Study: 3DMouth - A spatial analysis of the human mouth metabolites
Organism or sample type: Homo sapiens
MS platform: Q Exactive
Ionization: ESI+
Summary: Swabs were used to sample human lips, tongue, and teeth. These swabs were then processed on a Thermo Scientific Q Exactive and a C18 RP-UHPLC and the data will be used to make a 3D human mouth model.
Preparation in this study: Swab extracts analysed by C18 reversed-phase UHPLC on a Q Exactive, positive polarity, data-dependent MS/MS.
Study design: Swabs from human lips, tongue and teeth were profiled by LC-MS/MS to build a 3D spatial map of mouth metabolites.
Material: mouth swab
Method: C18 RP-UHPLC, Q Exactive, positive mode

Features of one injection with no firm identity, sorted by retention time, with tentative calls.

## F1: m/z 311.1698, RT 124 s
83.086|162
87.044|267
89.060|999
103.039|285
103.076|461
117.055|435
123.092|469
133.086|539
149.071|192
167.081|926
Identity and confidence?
Ion formula probably C13H27O8+.

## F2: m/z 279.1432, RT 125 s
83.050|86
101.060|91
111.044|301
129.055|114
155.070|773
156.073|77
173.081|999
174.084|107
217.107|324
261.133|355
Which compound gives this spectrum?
Losses from the precursor: H2O to 261.133. Tentatively O=C(CCCCC(=O)OCCOCCO)OCCO or a related isomer (C12H22O7, [M+H]+). Likely class: Fatty Acyls.
Ranked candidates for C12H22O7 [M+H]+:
- O=C(CCCCC(=O)OCCOCCO)OCCO 0.27
- 6-[2-[2-(2-hydroxyethoxy)ethoxy]ethoxy]-6-oxohexanoic acid, O=C(O)CCCCC(=O)OCCOCCOCCO 0.03
- other 0.70

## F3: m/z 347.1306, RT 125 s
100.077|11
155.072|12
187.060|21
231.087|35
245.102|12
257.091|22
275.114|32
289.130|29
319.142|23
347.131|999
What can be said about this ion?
Ion formula probably C13H24NaO9+. Another ion of the same compound would help confirm this.

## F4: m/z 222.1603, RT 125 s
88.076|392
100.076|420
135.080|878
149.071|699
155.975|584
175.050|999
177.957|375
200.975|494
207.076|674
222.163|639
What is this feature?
Likely formula C12H19N3O ([M+H]+, ion C12H20N3O+). Some main peaks are unassigned, so the spectrum may be mixed.

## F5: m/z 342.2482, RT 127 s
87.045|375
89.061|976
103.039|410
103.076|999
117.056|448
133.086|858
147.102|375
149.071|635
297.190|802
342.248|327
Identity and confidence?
Losses from the precursor: C2H7N to 297.190. Likely formula C15H32O7 ([M+NH4]+, ion C15H36NO7+). This scan alone may not settle the call.

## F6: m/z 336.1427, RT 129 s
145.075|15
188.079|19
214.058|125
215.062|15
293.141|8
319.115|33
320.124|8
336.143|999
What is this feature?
Losses from the precursor: NH3 to 319.115. Likely formula C16H19N5O2 ([M+Na]+, ion C16H19N5NaO2+).

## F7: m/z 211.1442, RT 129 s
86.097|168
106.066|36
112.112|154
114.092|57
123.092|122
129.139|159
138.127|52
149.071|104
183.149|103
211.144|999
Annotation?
Losses from the precursor: CO to 183.149. Likely formula C11H18N2O2 ([M+H]+, ion C11H19N2O2+).
Ranked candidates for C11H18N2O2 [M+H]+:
- Cyclo(proline-leucine), CC(C)CC1NC(=O)C2CCCN2C1=O 0.15
- other 0.85

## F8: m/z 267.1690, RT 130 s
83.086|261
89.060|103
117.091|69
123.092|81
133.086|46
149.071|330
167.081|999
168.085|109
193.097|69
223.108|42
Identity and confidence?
Ion formula probably C14H23N2O3+.

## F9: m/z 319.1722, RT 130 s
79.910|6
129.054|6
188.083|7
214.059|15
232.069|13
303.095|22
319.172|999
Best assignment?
Ion formula probably C13H28NaO7+. Another ion of the same compound would help confirm this.

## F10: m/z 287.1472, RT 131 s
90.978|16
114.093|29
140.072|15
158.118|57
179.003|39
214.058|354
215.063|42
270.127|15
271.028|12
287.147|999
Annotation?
Ion formula probably C13H20N4NaO2+. Another ion of the same compound would help confirm this.

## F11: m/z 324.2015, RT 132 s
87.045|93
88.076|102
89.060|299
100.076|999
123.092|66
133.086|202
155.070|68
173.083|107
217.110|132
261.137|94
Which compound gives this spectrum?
Ion formula probably C14H30NO7+. This scan alone may not settle the call.

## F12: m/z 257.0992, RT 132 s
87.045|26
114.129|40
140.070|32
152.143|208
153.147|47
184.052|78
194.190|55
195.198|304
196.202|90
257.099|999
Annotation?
Ion formula probably C10H18NaO6+. Another ion of the same compound would help confirm this.

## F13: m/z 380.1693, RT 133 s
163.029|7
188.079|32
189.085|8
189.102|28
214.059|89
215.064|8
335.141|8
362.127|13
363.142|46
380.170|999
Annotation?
Losses from the precursor: NH3 to 363.142. Likely formula C18H23N5O3 ([M+Na]+, ion C18H23N5NaO3+). Another ion of the same compound would help confirm this.

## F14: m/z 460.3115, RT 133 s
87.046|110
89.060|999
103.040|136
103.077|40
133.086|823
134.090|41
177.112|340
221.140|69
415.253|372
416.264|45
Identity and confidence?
Losses from the precursor: C2H7N to 415.253. Tentatively PEG-10EO, CCOCCOCCOCCOCCOCCOCCOCCOCCOCCO (C20H42O10, [M+NH4]+). Likely class: Organooxygen compounds.
Ranked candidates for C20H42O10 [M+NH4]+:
- PEG-10EO, CCOCCOCCOCCOCCOCCOCCOCCOCCOCCO 0.54
- other 0.46

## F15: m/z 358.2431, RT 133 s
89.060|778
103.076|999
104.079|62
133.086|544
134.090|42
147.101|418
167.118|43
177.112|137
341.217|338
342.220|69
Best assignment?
Losses from the precursor: NH3 to 341.217. [M+NH4]+ of C15H32O8, probably COCCOCCOCCOCCOCCOCCOCCO. Likely class: Organooxygen compounds.
Ranked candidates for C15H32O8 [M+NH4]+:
- COCCOCCOCCOCCOCCOCCOCCO 0.76
- other 0.24

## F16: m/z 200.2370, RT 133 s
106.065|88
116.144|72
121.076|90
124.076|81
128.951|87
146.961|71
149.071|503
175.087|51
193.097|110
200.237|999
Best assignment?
Ion formula probably C13H30N+. This scan alone may not settle the call.

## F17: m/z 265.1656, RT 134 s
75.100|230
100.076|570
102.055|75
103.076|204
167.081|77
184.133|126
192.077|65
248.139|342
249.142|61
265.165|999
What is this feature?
Losses from the precursor: NH3 to 248.139. Likely formula C13H20N4O2 ([M+H]+, ion C13H21N4O2+). Likely class: Benzene and substituted derivatives.

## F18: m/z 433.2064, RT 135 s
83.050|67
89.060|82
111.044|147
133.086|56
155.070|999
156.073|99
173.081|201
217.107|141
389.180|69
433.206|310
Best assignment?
Tentatively 1,4,7,14,17,20-hexaoxacyclohexacosane-8,13,21,26-tetrone, O=C1CCCCC(=O)OCCOCCOC(=O)CCCCC(=O)OCCOCCO1 (C20H32O10, [M+H]+). Likely class: Carboxylic acids and derivatives.
Ranked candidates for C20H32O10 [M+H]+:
- 1,4,7,14,17,20-hexaoxacyclohexacosane-8,13,21,26-tetrone, O=C1CCCCC(=O)OCCOCCOC(=O)CCCCC(=O)OCCOCCO1 0.67
- other 0.33

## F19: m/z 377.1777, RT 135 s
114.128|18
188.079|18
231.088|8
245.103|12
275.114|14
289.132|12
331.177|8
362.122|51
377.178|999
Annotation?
Composition C15H30NaO9+; not identified further. Another ion of the same compound would help confirm this.

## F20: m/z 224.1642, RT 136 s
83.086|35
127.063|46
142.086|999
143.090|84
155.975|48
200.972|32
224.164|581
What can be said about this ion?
Likely formula C13H21NO2 ([M+H]+, ion C13H22NO2+).

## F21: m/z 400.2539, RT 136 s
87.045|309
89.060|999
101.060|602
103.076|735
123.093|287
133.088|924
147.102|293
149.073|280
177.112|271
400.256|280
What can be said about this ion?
Ion formula probably C17H38NO9+. This scan alone may not settle the call.

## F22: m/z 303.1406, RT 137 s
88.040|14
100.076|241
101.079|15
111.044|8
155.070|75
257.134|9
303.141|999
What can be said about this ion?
Composition C12H24NaO7+; not identified further. Another ion of the same compound would help confirm this.

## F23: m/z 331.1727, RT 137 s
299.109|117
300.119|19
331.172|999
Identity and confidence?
Composition C14H28NaO7+; not identified further. Another ion of the same compound would help confirm this.

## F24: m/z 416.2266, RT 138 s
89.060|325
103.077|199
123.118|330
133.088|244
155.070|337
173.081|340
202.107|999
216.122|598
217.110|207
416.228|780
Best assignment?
Likely formula C20H33NO8 ([M+H]+, ion C20H34NO8+). This scan alone may not settle the call.

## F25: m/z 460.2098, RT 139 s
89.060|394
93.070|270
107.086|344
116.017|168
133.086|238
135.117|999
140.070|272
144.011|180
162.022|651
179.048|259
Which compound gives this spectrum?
Likely formula C20H33N3O7S ([M+H]+, ion C20H34N3O7S+). Likely class: Carboxylic acids and derivatives.

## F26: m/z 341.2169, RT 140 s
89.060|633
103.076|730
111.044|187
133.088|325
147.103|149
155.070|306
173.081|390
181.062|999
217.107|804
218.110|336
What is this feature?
Ion formula probably C15H33O8+.

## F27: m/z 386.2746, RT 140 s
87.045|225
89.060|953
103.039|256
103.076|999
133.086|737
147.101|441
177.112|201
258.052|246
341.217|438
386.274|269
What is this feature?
Losses from the precursor: C2H7N to 341.217. Ion formula probably C17H40NO8+.

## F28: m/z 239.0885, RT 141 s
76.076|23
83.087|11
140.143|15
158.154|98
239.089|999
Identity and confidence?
Composition C10H16NaO5+; not identified further. Another ion of the same compound would help confirm this.

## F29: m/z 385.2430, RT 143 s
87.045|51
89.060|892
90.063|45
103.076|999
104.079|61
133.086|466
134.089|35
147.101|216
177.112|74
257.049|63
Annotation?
Tentatively COCCOCCOCCOCCOCCOCCOCCOCCO (C17H36O9, [M+H]+). Likely class: Organooxygen compounds.
Ranked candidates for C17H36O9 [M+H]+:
- COCCOCCOCCOCCOCCOCCOCCOCCO 0.53
- other 0.47

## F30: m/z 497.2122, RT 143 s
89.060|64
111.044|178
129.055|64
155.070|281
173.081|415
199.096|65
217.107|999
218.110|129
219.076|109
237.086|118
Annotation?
Likely magnesium adduct ion: MgC17H37N4O9S+. This scan alone may not settle the call.

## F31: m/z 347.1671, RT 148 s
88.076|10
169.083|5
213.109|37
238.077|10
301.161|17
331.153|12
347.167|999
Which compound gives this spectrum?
Losses from the precursor: CH2O2 to 301.161. Likely formula C14H28O8 ([M+Na]+, ion C14H28NaO8+). Another ion of the same compound would help confirm this.

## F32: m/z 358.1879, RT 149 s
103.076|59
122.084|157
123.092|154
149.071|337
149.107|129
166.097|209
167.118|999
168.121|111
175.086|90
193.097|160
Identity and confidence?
Likely formula C18H23N5O3 ([M+H]+, ion C18H24N5O3+).

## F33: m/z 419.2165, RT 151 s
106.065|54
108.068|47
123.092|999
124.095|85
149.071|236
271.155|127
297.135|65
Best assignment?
Tentatively Cc1ccc(NC(=O)NC(C)c2ccccn2)cc1NC(=O)NC(C)c1ccccn1 or a related isomer (C23H26N6O2, [M+H]+). Likely class: Benzene and substituted derivatives.

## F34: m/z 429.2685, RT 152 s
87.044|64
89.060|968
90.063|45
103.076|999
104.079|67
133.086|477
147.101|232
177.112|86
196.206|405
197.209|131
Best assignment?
[M+H]+ of C19H40O10, probably nonaethylene glycol monomethyl ether, COCCOCCOCCOCCOCCOCCOCCOCCOCCO. Likely class: Organooxygen compounds.
Ranked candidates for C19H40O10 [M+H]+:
- nonaethylene glycol monomethyl ether, COCCOCCOCCOCCOCCOCCOCCOCCOCCO 0.76
- other 0.24
